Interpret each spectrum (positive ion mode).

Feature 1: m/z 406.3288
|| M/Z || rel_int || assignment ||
|| 57.0705 || 3 ||  ||
|| 102.9006 || 4 ||  ||
|| 169.9693 || 4 ||  ||
|| 184.0728 || 28 ||  ||
|| 236.0951 || 5 ||  ||
|| 360.3239 || 95 || C22H43NNaO+ (loss of CH2O2) ||
|| 361.3291 || 5 ||  ||
|| 372.2581 || 4 ||  ||
|| 406.3283 || 100 || C23H45NNaO3+ precursor ||
Which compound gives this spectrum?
Best ion formula, uncertain: C23H45NNaO3+. A better scan would help confirm this. Elutes at 502 s.
Possible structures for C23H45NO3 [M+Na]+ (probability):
- Serinolamide A, CCCCCCCCCCCCCC=CCCC(=O)N(C)C(CO)COC 0.20
- 11-(dodecanoylamino)undecanoic acid, CCCCCCCCCCCC(=O)NCCCCCCCCCCC(=O)O 0.03
- something else 0.77

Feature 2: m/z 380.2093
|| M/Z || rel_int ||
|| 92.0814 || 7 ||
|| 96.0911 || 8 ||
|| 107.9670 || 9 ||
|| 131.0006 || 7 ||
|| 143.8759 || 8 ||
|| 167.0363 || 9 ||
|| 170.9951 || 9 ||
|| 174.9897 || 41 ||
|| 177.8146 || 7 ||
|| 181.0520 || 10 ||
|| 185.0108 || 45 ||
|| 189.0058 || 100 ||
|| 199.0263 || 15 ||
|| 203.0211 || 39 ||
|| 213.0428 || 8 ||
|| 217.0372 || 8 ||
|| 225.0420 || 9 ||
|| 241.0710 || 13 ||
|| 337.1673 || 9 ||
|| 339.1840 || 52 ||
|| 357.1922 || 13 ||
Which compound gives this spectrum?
Reads as metal adduct ion. Elutes at 502 s.

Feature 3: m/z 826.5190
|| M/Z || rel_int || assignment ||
|| 71.0732 || 8 ||  ||
|| 86.0965 || 100 || C5H12N+ ||
|| 137.0595 || 9 || C8H9O2+ ||
|| 146.9819 || 31 || C2H5NaO4P+ ||
|| 162.9560 || 5 ||  ||
|| 184.0733 || 38 ||  ||
|| 277.1790 || 5 || C17H25O3+ ||
|| 319.1886 || 6 || C17H28NaO4+ ||
|| 349.2003 || 9 || C20H29O5+ ||
|| 643.4544 || 94 ||  ||
|| 644.4592 || 15 ||  ||
|| 767.4465 || 18 || C39H69NaO11P+ (loss of C3H9N) ||
Identity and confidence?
Likely formula C42H78NO11P ([M+Na]+, ion C42H78NNaO11P+). Likely class: Glycerophospholipids. Elutes at 503 s.
Possible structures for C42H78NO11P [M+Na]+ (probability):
- CCCCCCCCCCCCCCCC(=O)OCC(COP(=O)([O-])OCC[N+](C)(C)C)OC(=O)CC=CCC1C(O)CC(O)C1C=CC(O)CCCCC 0.20
- CCCCC=CCCCCCCCC(=O)OCC(COP(=O)([O-])OCC[N+](C)(C)C)OC(=O)CCCCCCC1C(O)CC(O)C1C=CC(O)CCCCC 0.10
- CCCCC=CCCCCCCCC(=O)OC(COC(=O)CCCCCCC1C(O)CC(O)C1C=CC(O)CCCCC)COP(=O)([O-])OCC[N+](C)(C)C 0.07
- CCCCCCCCCCCCCCCC(=O)OC(COC(=O)CC=CCC1C(O)CC(O)C1C=CC(O)CCCCC)COP(=O)([O-])OCC[N+](C)(C)C 0.07
- something else 0.56

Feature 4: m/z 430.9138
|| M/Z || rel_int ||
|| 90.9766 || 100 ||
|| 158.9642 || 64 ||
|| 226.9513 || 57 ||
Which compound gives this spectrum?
Probably not a sample metabolite as such: salt cluster ion, C6H6O12Na7+. Elutes at 506 s.

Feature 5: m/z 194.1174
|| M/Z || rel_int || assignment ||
|| 58.0656 || 17 || C3H8N+ (loss of C8H8O2) ||
|| 107.0489 || 2 ||  ||
|| 135.0440 || 50 || C8H7O2+ (loss of C3H9N) ||
|| 136.0473 || 2 ||  ||
|| 194.1176 || 100 || C11H16NO2+ precursor ||
Annotation?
Tentatively (4-carboxyphenyl)methyl-trimethylazanium, C[N+](C)(C)Cc1ccc(C(=O)O)cc1 (C11H16NO2, [M]+). Elutes at 508 s.
Possible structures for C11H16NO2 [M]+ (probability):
- (4-carboxyphenyl)methyl-trimethylazanium, C[N+](C)(C)Cc1ccc(C(=O)O)cc1 0.58
- (3-carboxyphenyl)methyl-trimethylazanium, C[N+](C)(C)Cc1cccc(C(=O)O)c1 0.06
- something else 0.36

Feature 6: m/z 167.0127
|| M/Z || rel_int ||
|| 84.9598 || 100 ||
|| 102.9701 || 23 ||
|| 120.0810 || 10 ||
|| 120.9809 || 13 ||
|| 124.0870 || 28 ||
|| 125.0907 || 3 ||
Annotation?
Reads as inorganic or metal-containing ion. Elutes at 509 s.

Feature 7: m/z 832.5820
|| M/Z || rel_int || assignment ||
|| 57.0703 || 7 || C4H9+ ||
|| 67.0546 || 5 || C5H7+ ||
|| 71.0733 || 6 ||  ||
|| 71.0858 || 6 || C5H11+ ||
|| 81.0702 || 8 || C6H9+ ||
|| 86.0965 || 72 || C5H12N+ ||
|| 91.0543 || 5 || C7H7+ ||
|| 95.0856 || 6 || C7H11+ ||
|| 105.0700 || 6 || C8H9+ ||
|| 109.1012 || 4 || C8H13+ ||
|| 119.0859 || 6 || C9H11+ ||
|| 146.9817 || 100 || C2H5NaO4P+ ||
|| 184.0733 || 32 ||  ||
|| 341.3059 || 6 || C21H41O3+ ||
|| 649.5179 || 33 ||  ||
|| 773.5089 || 6 || C43H75NaO8P+ (loss of C3H9N) ||
Which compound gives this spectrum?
Likely formula C46H84NO8P ([M+Na]+, ion C46H84NNaO8P+). Likely class: Glycerophospholipids. Elutes at 511 s.

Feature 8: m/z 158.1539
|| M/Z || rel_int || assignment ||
|| 57.0703 || 11 || C4H9+ (loss of C5H11NO) ||
|| 90.9766 || 48 ||  ||
|| 102.0913 || 40 || C5H12NO+ (loss of C4H8) ||
|| 112.1122 || 3 || C7H14N+ (loss of C2H6O) ||
|| 158.1540 || 100 || C9H20NO+ precursor ||
Identity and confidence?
Likely formula C9H19NO ([M+H]+, ion C9H20NO+). Elutes at 513 s.

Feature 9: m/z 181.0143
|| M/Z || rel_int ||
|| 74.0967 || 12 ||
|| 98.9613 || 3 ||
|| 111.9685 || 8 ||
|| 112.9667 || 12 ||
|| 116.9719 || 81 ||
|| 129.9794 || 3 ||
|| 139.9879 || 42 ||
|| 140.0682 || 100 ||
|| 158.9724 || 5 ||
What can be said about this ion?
Reads as inorganic or metal-containing ion. Elutes at 514 s.

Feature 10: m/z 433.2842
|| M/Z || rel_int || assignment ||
|| 76.9347 || 4 ||  ||
|| 81.9966 || 4 ||  ||
|| 90.9768 || 9 ||  ||
|| 179.1780 || 5 ||  ||
|| 188.1072 || 20 || C12H14NO+ ||
|| 203.1177 || 9 || C12H15N2O+ ||
|| 216.1393 || 75 || C14H18NO+ ||
|| 231.1497 || 36 || C14H19N2O+ ||
|| 234.2641 || 5 ||  ||
|| 276.9286 || 6 ||  ||
|| 361.1906 || 6 || C23H25N2O2+ (loss of C5H12) ||
|| 375.1656 || 6 ||  ||
|| 375.2056 || 37 || C24H27N2O2+ (loss of C4H10) ||
|| 377.2238 || 24 || C24H29N2O2+ (loss of C4H8) ||
|| 388.8620 || 6 ||  ||
|| 397.1255 || 5 ||  ||
|| 417.2534 || 7 || C27H33N2O2+ (loss of CH4) ||
|| 430.1507 || 6 ||  ||
|| 433.2849 || 100 || C28H37N2O2+ precursor ||
What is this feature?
Likely CCOc1ccc2c(c1)C(C)=CC(C)(C)N2c1cc(OCC)cc2c1NC(C)(C)C=C2C (C28H36N2O2, [M+H]+). Likely class: Quinolines and derivatives. Elutes at 516 s.
Possible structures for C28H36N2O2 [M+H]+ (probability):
- CCOc1ccc2c(c1)C(C)=CC(C)(C)N2c1cc(OCC)cc2c1NC(C)(C)C=C2C 0.76
- CCOc1ccc2c(c1)C(C)=CC(C)(C)N2c1c(OCC)ccc2c1C(C)=CC(C)(C)N2 0.04
- something else 0.20

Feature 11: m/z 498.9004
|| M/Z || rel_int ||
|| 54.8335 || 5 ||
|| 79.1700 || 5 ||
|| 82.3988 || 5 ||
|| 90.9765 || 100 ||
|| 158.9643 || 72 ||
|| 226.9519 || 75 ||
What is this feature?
Probably not a sample metabolite as such: salt cluster ion, C7H3O10F6Na6+. Elutes at 517 s.

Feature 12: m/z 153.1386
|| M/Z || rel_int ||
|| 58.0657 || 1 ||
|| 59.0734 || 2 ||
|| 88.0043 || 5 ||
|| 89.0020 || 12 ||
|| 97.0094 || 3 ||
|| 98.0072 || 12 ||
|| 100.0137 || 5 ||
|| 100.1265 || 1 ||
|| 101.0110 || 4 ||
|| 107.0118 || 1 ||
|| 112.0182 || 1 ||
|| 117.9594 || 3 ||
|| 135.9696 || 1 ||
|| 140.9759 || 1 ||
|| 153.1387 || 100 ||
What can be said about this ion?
Best ion formula, uncertain: C9H17N2+. A better scan would help confirm this. Elutes at 518 s.

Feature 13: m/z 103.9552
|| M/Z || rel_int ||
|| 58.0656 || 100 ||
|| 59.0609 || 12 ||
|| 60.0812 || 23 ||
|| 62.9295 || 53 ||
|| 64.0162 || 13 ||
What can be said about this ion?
No annotation. Elutes at 518 s.

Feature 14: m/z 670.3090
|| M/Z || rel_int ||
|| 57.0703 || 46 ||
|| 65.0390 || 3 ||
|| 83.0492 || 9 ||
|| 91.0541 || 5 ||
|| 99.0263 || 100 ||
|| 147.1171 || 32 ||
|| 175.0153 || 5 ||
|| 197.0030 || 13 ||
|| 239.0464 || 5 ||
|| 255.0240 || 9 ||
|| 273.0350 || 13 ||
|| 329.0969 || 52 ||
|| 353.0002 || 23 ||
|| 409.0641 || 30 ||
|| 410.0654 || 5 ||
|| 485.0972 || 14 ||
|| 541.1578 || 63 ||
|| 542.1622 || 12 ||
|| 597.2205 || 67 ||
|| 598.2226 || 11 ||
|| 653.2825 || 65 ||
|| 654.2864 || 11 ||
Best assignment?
Mass differences fit NH3 to 653.2825. Low-mass fragments fit 147.1171 C11H15+, 83.0492 C5H7O+, 57.0703 C4H9+. Elutes at 520 s.

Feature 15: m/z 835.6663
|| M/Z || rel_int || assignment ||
|| 86.0965 || 57 || C5H12N+ ||
|| 124.9997 || 6 ||  ||
|| 146.9818 || 54 || C2H5NaO4P+ ||
|| 184.0733 || 100 ||  ||
|| 652.6096 || 14 ||  ||
|| 776.6007 || 8 ||  ||
Which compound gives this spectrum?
Best ion formula, uncertain: C47H93N2NaO6P+. Elutes at 520 s.

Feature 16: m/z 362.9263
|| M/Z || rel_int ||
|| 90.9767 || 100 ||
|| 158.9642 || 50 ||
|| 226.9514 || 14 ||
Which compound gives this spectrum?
Probably not a sample metabolite as such: salt cluster ion, C5H5O10Na6+. Elutes at 521 s.

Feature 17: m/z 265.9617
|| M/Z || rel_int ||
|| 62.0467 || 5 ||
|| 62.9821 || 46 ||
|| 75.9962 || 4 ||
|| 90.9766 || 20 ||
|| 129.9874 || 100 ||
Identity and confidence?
Reads as inorganic or metal-containing ion. Elutes at 522 s.

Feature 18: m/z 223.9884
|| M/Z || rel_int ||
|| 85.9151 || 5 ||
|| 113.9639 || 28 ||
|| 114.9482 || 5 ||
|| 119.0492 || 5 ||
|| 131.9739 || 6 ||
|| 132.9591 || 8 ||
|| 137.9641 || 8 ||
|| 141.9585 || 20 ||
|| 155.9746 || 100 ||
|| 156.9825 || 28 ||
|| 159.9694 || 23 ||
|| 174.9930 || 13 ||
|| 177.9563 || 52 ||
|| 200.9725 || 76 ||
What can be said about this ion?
Reads as inorganic or metal-containing ion. Elutes at 524 s.

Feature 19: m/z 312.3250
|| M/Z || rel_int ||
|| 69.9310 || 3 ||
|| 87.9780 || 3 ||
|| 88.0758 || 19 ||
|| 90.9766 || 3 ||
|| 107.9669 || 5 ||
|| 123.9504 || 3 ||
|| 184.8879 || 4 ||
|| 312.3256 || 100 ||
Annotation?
Best ion formula, uncertain: C20H42NO+. A better scan would help confirm this. Elutes at 524 s.

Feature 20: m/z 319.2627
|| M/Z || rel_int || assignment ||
|| 67.0546 || 23 || C5H7+ ||
|| 79.0544 || 16 || C6H7+ ||
|| 81.0699 || 32 || C6H9+ ||
|| 93.0698 || 27 || C7H9+ ||
|| 95.0855 || 37 || C7H11+ ||
|| 107.0855 || 23 || C8H11+ ||
|| 109.1011 || 14 || C8H13+ ||
|| 119.0851 || 22 || C9H11+ ||
|| 121.1012 || 50 || C9H13+ (loss of C12H22O2) ||
|| 133.1015 || 22 || C10H13+ (loss of C11H22O2) ||
|| 135.1167 || 22 || C10H15+ (loss of C11H20O2) ||
|| 147.1167 || 22 || C11H15+ (loss of C10H20O2) ||
|| 149.0961 || 16 || C10H13O+ (loss of C11H22O) ||
|| 161.1327 || 24 || C12H17+ (loss of C9H18O2) ||
|| 175.1122 || 16 || C12H15O+ (loss of C9H20O) ||
|| 177.1638 || 15 || C13H21+ (loss of C8H14O2) ||
|| 191.1799 || 14 || C14H23+ (loss of C7H12O2) ||
|| 203.1801 || 20 || C15H23+ (loss of C6H12O2) ||
|| 245.2268 || 24 || C18H29+ (loss of C3H6O2) ||
|| 269.2264 || 37 || C20H29+ (loss of CH6O2) ||
|| 287.2355 || 46 ||  ||
|| 319.2624 || 100 || C21H35O2+ precursor ||
Identity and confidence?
A weak lead: FA 20:4 methyl ester, C21H34O2, [M+H]+. Elutes at 525 s.

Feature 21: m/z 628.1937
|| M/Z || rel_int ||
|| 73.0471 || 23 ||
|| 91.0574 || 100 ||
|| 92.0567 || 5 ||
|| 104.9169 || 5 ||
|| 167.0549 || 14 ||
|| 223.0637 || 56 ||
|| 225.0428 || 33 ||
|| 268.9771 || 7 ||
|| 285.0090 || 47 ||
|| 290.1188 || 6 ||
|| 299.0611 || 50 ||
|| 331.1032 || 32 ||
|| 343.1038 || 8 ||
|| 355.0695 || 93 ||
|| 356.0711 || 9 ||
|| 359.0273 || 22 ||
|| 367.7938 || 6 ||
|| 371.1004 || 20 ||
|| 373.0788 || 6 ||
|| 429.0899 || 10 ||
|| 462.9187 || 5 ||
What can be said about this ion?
Reads as siloxane background ion. Elutes at 531 s.

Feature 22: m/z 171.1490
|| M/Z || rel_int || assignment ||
|| 55.0395 || 3 ||  ||
|| 62.9822 || 16 ||  ||
|| 71.9281 || 4 ||  ||
|| 72.0446 || 54 || C3H6NO+ (loss of C6H13N) ||
|| 76.9058 || 4 ||  ||
|| 83.0857 || 9 || C6H11+ (*C1CCCCC1) ||
|| 89.0710 || 69 || C3H9N2O+ (loss of C6H10) ||
|| 100.9062 || 4 ||  ||
|| 130.0611 || 8 ||  ||
|| 162.8258 || 5 ||  ||
|| 171.1493 || 100 || C9H19N2O+ precursor ||
Which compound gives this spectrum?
Likely 3-Cyclohexyl-1,1-dimethylurea, CN(C)C(=O)NC1CCCCC1 (C9H18N2O, [M+H]+). Elutes at 531 s.
Possible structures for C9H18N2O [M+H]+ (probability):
- 3-Cyclohexyl-1,1-dimethylurea, CN(C)C(=O)NC1CCCCC1 0.71
- something else 0.29
